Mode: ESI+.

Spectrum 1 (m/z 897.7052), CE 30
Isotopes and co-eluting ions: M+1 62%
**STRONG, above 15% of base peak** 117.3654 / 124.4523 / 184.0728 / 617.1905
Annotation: Best ion formula, uncertain: C51H98N2O8P+. This scan alone may not settle the call. Some main peaks are unassigned, so the spectrum may be mixed. Retention time: 12.0 min.

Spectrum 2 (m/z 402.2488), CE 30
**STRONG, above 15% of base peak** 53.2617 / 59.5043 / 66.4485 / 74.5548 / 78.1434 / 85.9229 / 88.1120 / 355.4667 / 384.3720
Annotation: Best ion formula, uncertain: C20H36NO7+. Another ion of the same compound would help confirm this. Some main peaks are unassigned, so the spectrum may be mixed. The spectrum may be mixed. Retention time: 12.0 min.

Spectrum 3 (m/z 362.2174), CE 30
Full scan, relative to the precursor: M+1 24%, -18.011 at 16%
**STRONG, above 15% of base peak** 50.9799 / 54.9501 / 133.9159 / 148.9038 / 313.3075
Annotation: The ion is C17H32NO7+. This scan alone may not settle the call. Some main peaks are unassigned, so the spectrum may be mixed. Retention time: 12.0 min.

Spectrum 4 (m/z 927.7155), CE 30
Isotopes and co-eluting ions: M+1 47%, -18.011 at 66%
**STRONG, above 15% of base peak** 184.0732 [C5H15NO4P+]
**WEAK, below 15%** 252.1158 / 300.0135 / 414.0807 / 528.3431 [C28H51NO6P+] / 529.3510 / 810.6071 / 838.0922
Annotation: A weak lead: PC 44:4;O, C52H96NO9P, [M+NH4]+. Retention time: 12.0 min.

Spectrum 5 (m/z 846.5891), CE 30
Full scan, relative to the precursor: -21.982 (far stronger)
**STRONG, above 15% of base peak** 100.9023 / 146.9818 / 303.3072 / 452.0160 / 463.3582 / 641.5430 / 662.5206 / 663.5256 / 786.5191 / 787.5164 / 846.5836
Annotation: Best ion formula, uncertain: C47H84NNaO8P+. The selected precursor is its M+2 isotope peak. Retention time: 12.0 min.

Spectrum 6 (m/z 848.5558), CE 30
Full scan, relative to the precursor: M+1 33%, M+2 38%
**STRONG, above 15% of base peak** 162.9561 [C2H5KO4P+] / 181.9270 / 184.0739 / 789.4902
Annotation: Likely the lipid PC 38:4 (C46H84NO8P, [M+K]+). Another ion of the same compound would help confirm this. Retention time: 12.0 min.

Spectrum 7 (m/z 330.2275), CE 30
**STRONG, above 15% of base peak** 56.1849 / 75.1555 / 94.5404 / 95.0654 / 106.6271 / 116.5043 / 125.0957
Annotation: Best ion formula, uncertain: C17H32NO5+. This scan alone may not settle the call. Some main peaks are unassigned, so the spectrum may be mixed. The spectrum may be mixed. Retention time: 12.0 min.

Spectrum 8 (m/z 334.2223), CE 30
**STRONG, above 15% of base peak** 50.9454 / 51.0371 / 69.9976 / 97.0645 [C6H9O+] / 101.0595 [C5H9O2+] / 131.0701 [C6H11O3+]
Annotation: Best ion formula, uncertain: C16H32NO6+. This scan alone may not settle the call. The spectrum may be mixed. Retention time: 12.0 min.

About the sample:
Sample origin: Caenorhabditis elegans
Instrument: Thermo Orbitrap ID-X Tribrid
Run details: time: day 1 adult; medium: NGM plates with OP50, 51 mM NaCl; material: whole worms (day 1 adults); method: positive mode lipidomics, C18; genotype: osm-8(dr170) ptr-23(dr180) double mutant; sample source: C.Elegans tissue
Dataset: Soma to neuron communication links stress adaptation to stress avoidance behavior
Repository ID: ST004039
